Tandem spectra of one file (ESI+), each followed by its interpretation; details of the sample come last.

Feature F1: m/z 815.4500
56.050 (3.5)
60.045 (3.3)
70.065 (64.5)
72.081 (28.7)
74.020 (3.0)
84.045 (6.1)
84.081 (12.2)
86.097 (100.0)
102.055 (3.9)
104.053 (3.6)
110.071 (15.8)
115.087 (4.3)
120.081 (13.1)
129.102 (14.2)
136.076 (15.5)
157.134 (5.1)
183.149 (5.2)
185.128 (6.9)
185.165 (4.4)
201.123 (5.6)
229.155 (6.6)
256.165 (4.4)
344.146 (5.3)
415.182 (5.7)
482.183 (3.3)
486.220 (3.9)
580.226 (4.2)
Low-mass fragments fit 157.134 C8H17N2O+, 136.076 C8H10NO+, 120.081 C8H10N+, 110.071 C5H8N3+, 86.097 C5H12N+, 84.081 C5H10N+, 84.045 C4H6NO+, 72.081 C4H10N+, 70.065 C4H8N+. Possible markers: 136.076 (tyrosine immonium), 110.071 (histidine immonium), 86.097 (leucine or isoleucine immonium). RT 208 s.

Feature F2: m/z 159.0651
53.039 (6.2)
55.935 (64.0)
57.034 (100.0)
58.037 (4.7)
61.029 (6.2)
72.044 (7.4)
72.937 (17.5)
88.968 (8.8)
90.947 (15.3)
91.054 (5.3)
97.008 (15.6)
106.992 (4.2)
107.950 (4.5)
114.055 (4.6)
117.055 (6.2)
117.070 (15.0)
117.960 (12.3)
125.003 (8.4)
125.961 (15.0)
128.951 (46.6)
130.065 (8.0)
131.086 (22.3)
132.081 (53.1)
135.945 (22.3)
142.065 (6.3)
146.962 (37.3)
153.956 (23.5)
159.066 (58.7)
Ion C7H11O4+, likely [M+H]+ of C7H10O4; structure open. RT 209 s.

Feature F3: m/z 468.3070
69.070 (1.3)
70.065 (11.4) <C4H8N+>
72.081 (10.3) <C4H10N+>
81.071 (1.3)
83.086 (1.1)
84.045 (1.1)
84.081 (7.3) <C5H10N+>
86.097 (27.4) <C5H12N+>
92.958 (1.3)
95.061 (1.6)
110.071 (72.1) <C5H8N3+>
112.883 (1.2)
114.846 (1.0)
120.081 (9.7) <C8H10N+>
129.103 (2.5)
130.087 (1.2)
136.076 (1.6)
155.082 (1.3)
156.077 (100.0) <C6H10N3O2+>
157.080 (2.4)
201.123 (1.5)
216.763 (1.3)
285.160 (4.6)
326.367 (1.3)
343.166 (5.6)
344.174 (29.3)
468.308 (27.2) <C24H42N3O6+ (precursor)>
Best ion formula, uncertain: C24H42N3O6+. A better scan would help confirm this. Estimated probability 0.75. RT 210 s.

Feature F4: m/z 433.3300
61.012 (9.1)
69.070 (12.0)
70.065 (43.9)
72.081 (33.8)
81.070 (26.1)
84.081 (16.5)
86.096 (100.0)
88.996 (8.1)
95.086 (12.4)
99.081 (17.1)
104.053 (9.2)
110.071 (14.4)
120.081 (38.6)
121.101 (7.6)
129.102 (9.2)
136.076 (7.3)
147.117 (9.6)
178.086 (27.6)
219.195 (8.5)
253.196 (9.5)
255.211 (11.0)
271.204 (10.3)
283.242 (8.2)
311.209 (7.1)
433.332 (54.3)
Low-mass fragments fit 147.117 C11H15+, 136.076 C8H10NO+, 121.101 C9H13+, 120.081 C8H10N+, 110.071 C5H8N3+, 99.081 C6H11O+, 95.086 C7H11+, 86.096 C5H12N+, 84.081 C5H10N+, 81.070 C6H9+, 72.081 C4H10N+, 70.065 C4H8N+, 69.070 C5H9+. Possible markers: 120.081 (phenylalanine immonium), 86.096 (leucine or isoleucine immonium), 84.081 (lysine or pipecolate immonium). RT 211 s.

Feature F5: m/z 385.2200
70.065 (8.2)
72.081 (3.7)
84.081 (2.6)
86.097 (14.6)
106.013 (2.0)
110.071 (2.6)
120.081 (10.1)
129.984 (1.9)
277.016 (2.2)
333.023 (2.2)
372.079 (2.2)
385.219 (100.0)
Tentative formulas, best first: C16H29N6O5+ (74% of fragment height). Low-mass fragments fit 120.081 C8H10N+, 110.071 C5H8N3+, 86.097 C5H12N+, 84.081 C5H10N+, 72.081 C4H10N+, 70.065 C4H8N+. Possible markers: 120.081 (phenylalanine immonium), 110.071 (histidine immonium), 86.097 (leucine or isoleucine immonium). RT 212 s.

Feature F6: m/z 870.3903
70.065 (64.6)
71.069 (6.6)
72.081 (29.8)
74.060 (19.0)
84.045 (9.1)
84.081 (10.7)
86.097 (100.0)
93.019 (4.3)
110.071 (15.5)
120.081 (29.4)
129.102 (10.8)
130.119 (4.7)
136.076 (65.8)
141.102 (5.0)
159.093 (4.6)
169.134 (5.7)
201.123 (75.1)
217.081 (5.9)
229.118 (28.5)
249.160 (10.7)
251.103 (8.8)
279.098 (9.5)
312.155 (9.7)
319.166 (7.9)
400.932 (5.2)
Low-mass fragments fit 169.134 C9H17N2O+, 136.076 C8H10NO+, 120.081 C8H10N+, 110.071 C5H8N3+, 86.097 C5H12N+, 84.081 C5H10N+, 84.045 C4H6NO+, 74.060 C3H8NO+, 72.081 C4H10N+, 70.065 C4H8N+. Possible markers: 136.076 (tyrosine immonium), 120.081 (phenylalanine immonium), 110.071 (histidine immonium). RT 213 s.

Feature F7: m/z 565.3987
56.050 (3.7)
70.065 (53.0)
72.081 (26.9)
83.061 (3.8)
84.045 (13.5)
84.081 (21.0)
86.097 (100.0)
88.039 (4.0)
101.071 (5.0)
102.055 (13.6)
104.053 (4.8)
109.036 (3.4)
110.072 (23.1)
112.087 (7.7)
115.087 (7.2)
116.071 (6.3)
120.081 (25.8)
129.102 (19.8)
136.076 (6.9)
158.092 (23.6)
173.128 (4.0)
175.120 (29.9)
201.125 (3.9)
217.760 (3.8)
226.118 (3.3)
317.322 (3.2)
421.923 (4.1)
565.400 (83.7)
Low-mass fragments fit 158.092 C6H12N3O2+, 136.076 C8H10NO+, 120.081 C8H10N+, 116.071 C5H10NO2+, 115.087 C5H11N2O+, 112.087 C5H10N3+, 110.072 C5H8N3+, 102.055 C4H8NO2+, 101.071 C4H9N2O+, 86.097 C5H12N+, 84.081 C5H10N+, 84.045 C4H6NO+, 72.081 C4H10N+, 70.065 C4H8N+. Possible markers: 120.081 (phenylalanine immonium), 110.072 (histidine immonium), 86.097 (leucine or isoleucine immonium). RT 214 s.

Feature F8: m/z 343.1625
70.066 (13.5) <C4H8N+>
72.081 (3.0) <C4H10N+>
84.081 (4.4) <C5H10N+>
86.097 (15.4) <C5H12N+>
98.087 (2.6)
186.198 (3.0)
315.171 (3.9)
316.906 (3.8)
343.163 (100.0) <C17H24N2NaO4+ (precursor)>
Best ion formula, uncertain: C17H24N2NaO4+. A better scan would help confirm this. Estimated probability 0.70. RT 215 s.

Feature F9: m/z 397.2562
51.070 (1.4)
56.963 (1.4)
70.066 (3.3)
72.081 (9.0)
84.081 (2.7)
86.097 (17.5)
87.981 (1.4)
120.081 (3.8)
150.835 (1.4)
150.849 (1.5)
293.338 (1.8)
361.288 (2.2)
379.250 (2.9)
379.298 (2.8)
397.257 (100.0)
Low-mass fragments fit 120.081 C8H10N+, 86.097 C5H12N+, 84.081 C5H10N+, 72.081 C4H10N+, 70.066 C4H8N+. Possible markers: 120.081 (phenylalanine immonium), 86.097 (leucine or isoleucine immonium), 84.081 (lysine or pipecolate immonium). RT 216 s.

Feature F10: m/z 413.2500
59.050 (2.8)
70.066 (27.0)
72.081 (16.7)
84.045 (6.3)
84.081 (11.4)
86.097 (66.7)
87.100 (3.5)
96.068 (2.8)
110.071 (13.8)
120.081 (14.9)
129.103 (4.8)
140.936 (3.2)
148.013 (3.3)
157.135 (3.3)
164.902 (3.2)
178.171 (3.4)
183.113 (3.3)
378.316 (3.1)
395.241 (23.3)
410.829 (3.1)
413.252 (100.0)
Tentative formulas, best first: C17H37N2O9+ (68% of fragment height). Losses from the precursor: H2O to 395.241. Low-mass fragments fit 120.081 C8H10N+, 110.071 C5H8N3+, 86.097 C5H12N+, 84.081 C5H10N+, 84.045 C4H6NO+, 72.081 C4H10N+, 70.066 C4H8N+. Possible markers: 120.081 (phenylalanine immonium), 110.071 (histidine immonium), 86.097 (leucine or isoleucine immonium). RT 216 s.

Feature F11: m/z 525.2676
70.065 (52.9) <C4H8N+>
72.081 (49.6) <C4H10N+>
74.060 (8.3) <C3H8NO+>
84.045 (17.9) <C4H6NO+>
84.081 (22.6) <C5H10N+>
86.097 (100.0) <C5H12N+>
87.055 (5.4) <C3H7N2O+>
110.071 (17.1) <C5H8N3+>
116.071 (4.5) <C5H10NO2+>
120.081 (47.7) <C8H10N+>
129.102 (25.5)
136.076 (10.1) <C8H10NO+>
143.117 (6.1)
156.078 (4.2) <C6H10N3O2+>
157.135 (6.5) <C8H17N2O+>
191.115 (5.9) <C9H16N2NaO+>
235.057 (4.4) <C10H12NaO5+>
237.120 (5.1) <C7H17N4O5+>
240.069 (4.5)
265.038 (3.9)
284.097 (4.4)
304.732 (4.3)
328.177 (4.4) <C20H23N3Na+>
343.000 (4.7)
384.190 (26.3) <C19H27N3NaO4+>
398.205 (6.3) <C20H29N3NaO4+>
481.243 (65.1)
525.269 (7.4) <C26H38N4NaO6+ (precursor)>
Best ion formula, uncertain: C26H38N4NaO6+. Estimated probability 0.65. RT 217 s.

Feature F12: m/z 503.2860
56.050 (4.6) <C3H6N+>
59.049 (4.0) <C3H7O+>
70.065 (44.5) <C4H8N+>
72.081 (30.1) <C4H10N+>
84.045 (17.7) <C4H6NO+>
84.081 (17.5) <C5H10N+>
86.096 (100.0) <C5H12N+>
102.055 (7.2) <C4H8NO2+>
104.053 (4.4)
110.071 (29.8) <C5H8N3+>
115.086 (4.2) <C5H11N2O+>
116.071 (36.8) <C5H10NO2+>
120.081 (43.7) <C8H10N+>
129.102 (15.0)
130.086 (4.0)
131.071 (6.9) <C6H11O3+>
136.076 (14.9) <C8H10NO+>
148.973 (3.5)
169.134 (17.7) <C9H17N2O+>
197.128 (5.4) <C10H17N2O2+>
213.160 (59.9) <C11H21N2O2+>
241.155 (34.7) <C12H21N2O3+>
263.139 (28.6) <C14H19N2O3+>
326.284 (3.7)
369.814 (3.6)
374.013 (3.6)
441.986 (4.2)
492.592 (3.7)
Ion C26H39N4O6+, likely [M+H]+ of C26H38N4O6; structure open. Estimated probability 0.86. RT 217 s.

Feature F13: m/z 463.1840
70.065 (9.8) <C4H8N+>
72.081 (11.4) <C4H10N+>
81.070 (4.5) <C6H9+>
84.044 (2.8) <C4H6NO+>
84.081 (3.1) <C5H10N+>
86.097 (26.8) <C5H12N+>
95.086 (3.2) <C7H11+>
110.071 (3.0)
119.085 (3.1) <C9H11+>
120.081 (9.7) <C8H10N+>
126.022 (28.7)
129.103 (2.9)
147.116 (2.5) <C11H15+>
150.058 (4.6)
159.117 (11.6) <C12H15+>
161.133 (3.3) <C12H17+>
169.133 (2.4) <C9H17N2O+>
175.149 (2.5) <C13H19+>
177.128 (2.5) <C12H17O+>
185.132 (3.1)
199.148 (2.8) <C15H19+>
208.064 (7.2) <C13H8N2O+•>
213.164 (6.7) <C16H21+>
223.148 (2.6) <C17H19+>
227.143 (2.9) <C16H19O+>
319.243 (3.3)
337.253 (9.6)
463.184 (100.0) <C24H28N2NaO6+ (precursor)>
[M+Na]+ of C24H28N2O6; best candidate, uncertain: Diferuloyl putrescine, COc1cc(C=CC(=O)NCCCCNC(=O)C=Cc2ccc(O)c(OC)c2)ccc1O. Estimated probability 0.62. RT 220 s.
Possible structures for C24H28N2O6 [M+Na]+ (probability): Diferuloyl putrescine, COc1cc(C=CC(=O)NCCCCNC(=O)C=Cc2ccc(O)c(OC)c2)ccc1O (62%); COc1ccc(C=CC(=O)NCCCCNC(=O)C=Cc2ccc(OC)c(O)c2)cc1O (5%); not listed (33%)

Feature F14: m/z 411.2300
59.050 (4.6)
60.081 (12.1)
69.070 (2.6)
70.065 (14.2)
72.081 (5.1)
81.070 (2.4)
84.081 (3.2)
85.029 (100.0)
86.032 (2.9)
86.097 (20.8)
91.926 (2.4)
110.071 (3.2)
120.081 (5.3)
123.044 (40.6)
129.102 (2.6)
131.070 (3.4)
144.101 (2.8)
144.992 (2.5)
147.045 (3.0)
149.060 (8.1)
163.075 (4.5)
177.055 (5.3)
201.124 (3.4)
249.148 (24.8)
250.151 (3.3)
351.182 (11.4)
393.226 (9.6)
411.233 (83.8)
Tentative formulas, best first: C21H35N2O4S+ (84% of fragment height). Low-mass fragments fit 123.044 C7H7O2+, 120.081 C8H10N+, 86.097 C5H12N+, 85.029 C4H5O2+, 72.081 C4H10N+, 70.065 C4H8N+, 60.081 C3H10N+. Possible markers: 86.097 (leucine or isoleucine immonium), 85.029 (the acylcarnitine marker). RT 221 s.

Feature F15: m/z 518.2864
56.050 (2.5)
70.065 (50.0) <C4H8N+>
71.069 (2.8)
72.081 (13.0) <C4H10N+>
74.061 (2.8)
84.045 (3.0)
84.081 (16.8) <C5H10N+>
86.097 (100.0) <C5H12N+>
87.100 (2.8)
102.055 (4.7) <C4H8NO2+>
104.107 (60.6) <C5H14NO+>
110.071 (29.4)
120.081 (20.0) <C8H10N+>
129.102 (10.0)
136.076 (4.2) <C8H10NO+>
143.118 (3.2)
146.982 (11.1) <C2H5NaO4P+>
155.081 (3.0)
157.134 (3.0)
167.983 (2.4)
195.088 (4.9)
226.118 (3.7)
312.390 (3.1)
335.220 (22.4) <C18H32NaO4+>
376.438 (2.4)
425.374 (2.6)
Tentatively the lipid PC 15:0 (C23H46NO8P, [M+Na]+). A better scan would help confirm this. Estimated probability 0.68. RT 222 s.

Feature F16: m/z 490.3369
55.055 (5.2) <C4H7+>
60.081 (15.7) <C3H10N+>
70.065 (40.6) <C4H8N+>
72.081 (33.6) <C4H10N+>
81.070 (17.9) <C6H9+>
84.044 (8.6) <C4H6NO+>
84.081 (19.7) <C5H10N+>
85.029 (78.8) <C4H5O2+>
86.097 (76.6) <C5H12N+>
95.086 (15.8) <C7H11+>
109.102 (16.4) <C8H13+>
110.071 (16.9)
120.081 (37.1) <C8H10N+>
121.101 (6.4) <C9H13+>
129.102 (10.5)
133.101 (4.9) <C10H13+>
144.102 (17.2) <C7H14NO2+>
159.117 (5.0) <C12H15+>
173.131 (5.7)
185.164 (6.4)
187.144 (4.9)
229.156 (6.0)
233.165 (7.0)
275.203 (8.9)
293.210 (8.9)
348.149 (5.0)
359.216 (5.3)
490.339 (100.0) <C25H48NO8+ (precursor)>
Tentatively the lipid CAR 18:1;O4 (C25H47NO8, [M+H]+). A better scan would help confirm this. Estimated probability 0.82. RT 223 s.

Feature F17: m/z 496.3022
56.050 (1.2)
60.081 (1.7)
70.065 (6.9) <C4H8N+>
72.081 (7.0) <C4H10N+>
84.045 (1.0)
84.081 (2.3)
86.097 (30.1) <C5H12N+>
89.046 (1.0)
90.879 (1.2)
104.107 (23.9) <C5H14NO+>
110.071 (5.1)
120.081 (9.3) <C8H10N+>
125.000 (7.7) <C2H6O4P+>
126.022 (6.2)
129.103 (2.0)
136.077 (1.3)
154.074 (1.1)
156.008 (1.2)
166.086 (1.0)
173.129 (1.2)
184.073 (100.0) <C5H15NO4P+>
185.076 (1.4)
202.084 (4.6) <C5H17NO5P+>
203.086 (2.1)
478.293 (2.7)
Ion C23H47NO8P+, likely [M+H]+ of C23H46NO8P; structure open. Likely class: Glycerophospholipids. Estimated probability 0.93. RT 223 s.

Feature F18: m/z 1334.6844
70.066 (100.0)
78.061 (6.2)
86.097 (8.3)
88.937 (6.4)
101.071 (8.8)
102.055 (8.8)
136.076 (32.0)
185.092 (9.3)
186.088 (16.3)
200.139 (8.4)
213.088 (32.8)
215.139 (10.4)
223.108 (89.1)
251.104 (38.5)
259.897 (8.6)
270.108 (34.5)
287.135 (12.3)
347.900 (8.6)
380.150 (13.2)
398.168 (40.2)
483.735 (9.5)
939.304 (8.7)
Low-mass fragments fit 136.076 C8H10NO+, 102.055 C4H8NO2+, 101.071 C4H9N2O+, 86.097 C5H12N+, 70.066 C4H8N+. Possible markers: 136.076 (tyrosine immonium), 70.066 (proline immonium). RT 224 s.

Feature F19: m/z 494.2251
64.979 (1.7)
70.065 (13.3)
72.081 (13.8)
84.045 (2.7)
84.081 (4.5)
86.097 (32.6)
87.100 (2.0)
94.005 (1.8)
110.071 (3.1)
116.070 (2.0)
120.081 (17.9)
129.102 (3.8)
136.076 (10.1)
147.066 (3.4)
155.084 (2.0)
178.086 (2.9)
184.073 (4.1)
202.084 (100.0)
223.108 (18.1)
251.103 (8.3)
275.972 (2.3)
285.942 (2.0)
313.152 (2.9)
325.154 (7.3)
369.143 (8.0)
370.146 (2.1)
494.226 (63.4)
Low-mass fragments fit 136.076 C8H10NO+, 120.081 C8H10N+, 86.097 C5H12N+, 72.081 C4H10N+, 70.065 C4H8N+. Possible markers: 120.081 (phenylalanine immonium). RT 224 s.

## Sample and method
Species: Mus musculus
Acquired on: Q Exactive
Study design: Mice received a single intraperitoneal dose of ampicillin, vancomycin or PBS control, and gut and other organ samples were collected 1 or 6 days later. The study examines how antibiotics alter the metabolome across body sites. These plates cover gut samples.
Extract: methanol-water (1:1)
Material: caecum
Method: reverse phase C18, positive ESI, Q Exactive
Data set: ABX 3D Mouse Plates 1-16
Tags: 3DMouse
MassIVE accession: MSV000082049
